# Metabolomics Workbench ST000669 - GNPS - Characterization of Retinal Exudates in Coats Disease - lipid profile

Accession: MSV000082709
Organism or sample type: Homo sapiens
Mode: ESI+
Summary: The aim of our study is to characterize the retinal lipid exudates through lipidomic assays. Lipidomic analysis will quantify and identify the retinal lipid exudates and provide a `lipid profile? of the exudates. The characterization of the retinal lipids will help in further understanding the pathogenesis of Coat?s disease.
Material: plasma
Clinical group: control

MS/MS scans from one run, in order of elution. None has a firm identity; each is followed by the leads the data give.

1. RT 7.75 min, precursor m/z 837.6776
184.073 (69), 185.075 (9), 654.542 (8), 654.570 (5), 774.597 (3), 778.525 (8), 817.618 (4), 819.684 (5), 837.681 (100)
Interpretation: Tentatively the lipid SM 44:4;O2 (C49H93N2O6P, [M+H]+). Estimated probability 0.59.
Assigned peaks: m/z 837.681 C49H94N2O6P+ (precursor); m/z 184.073 C5H15NO4P+

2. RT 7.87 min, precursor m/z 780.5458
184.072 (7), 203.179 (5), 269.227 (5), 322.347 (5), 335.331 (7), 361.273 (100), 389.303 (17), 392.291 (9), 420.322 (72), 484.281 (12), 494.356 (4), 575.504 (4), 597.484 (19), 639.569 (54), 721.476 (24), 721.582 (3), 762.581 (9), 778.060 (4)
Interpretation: Best ion formula, uncertain: C44H79NO8P+. Estimated probability 0.89.
Ranked candidates for C44H78NO8P [M+H]+: 10% CCCCCC=CCC=CCC=CCC=CCCCC(=O)OC(COC=CCCCCCCCCC(C)C)COP(=O)(O)OCCNC(=O)CCCCC; 90% not listed
Assigned peaks: m/z 721.476 C41H70O8P+ (C3H9N lost); m/z 639.569 C43H75O3+ (CH4NO5P lost); m/z 484.281 C25H43NO6P+; m/z 420.322 C22H47NO4P+; m/z 392.291 C20H43NO4P+; m/z 389.303 C25H41O3+; m/z 361.273 C23H37O3+; m/z 335.331 C23H43O+; m/z 322.347 C22H44N+; m/z 269.227 C20H29+; m/z 203.179 C15H23+

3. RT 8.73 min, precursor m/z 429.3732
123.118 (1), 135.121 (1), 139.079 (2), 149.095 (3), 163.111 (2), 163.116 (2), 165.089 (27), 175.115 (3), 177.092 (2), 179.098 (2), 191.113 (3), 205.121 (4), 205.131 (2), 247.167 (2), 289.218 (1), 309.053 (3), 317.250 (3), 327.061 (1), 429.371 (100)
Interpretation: Best ion formula, uncertain: C29H49O2+. This scan alone may not settle the call.
